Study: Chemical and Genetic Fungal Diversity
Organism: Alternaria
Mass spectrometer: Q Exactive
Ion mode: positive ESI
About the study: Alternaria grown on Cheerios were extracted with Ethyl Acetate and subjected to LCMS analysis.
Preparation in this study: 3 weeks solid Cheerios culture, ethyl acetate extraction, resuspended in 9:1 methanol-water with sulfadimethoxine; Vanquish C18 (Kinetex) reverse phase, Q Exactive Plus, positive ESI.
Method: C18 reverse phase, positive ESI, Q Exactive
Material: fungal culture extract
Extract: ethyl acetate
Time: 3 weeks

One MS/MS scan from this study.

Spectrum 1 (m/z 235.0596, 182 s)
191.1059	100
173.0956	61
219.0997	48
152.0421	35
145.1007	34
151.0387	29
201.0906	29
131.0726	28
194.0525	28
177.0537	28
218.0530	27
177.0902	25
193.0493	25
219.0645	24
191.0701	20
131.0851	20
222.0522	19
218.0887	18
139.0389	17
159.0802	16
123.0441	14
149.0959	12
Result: Mass differences fit C2H2O to 193.0493, CO2 to 191.0701. Fragment formulas: 193.0493 C10H9O4+, 191.0701 C11H11O3+, 177.0537 C10H9O3+, 151.0387 C8H7O3+. Tentative composition C12H11O5+. Some main peaks are unassigned, so the spectrum may be mixed.
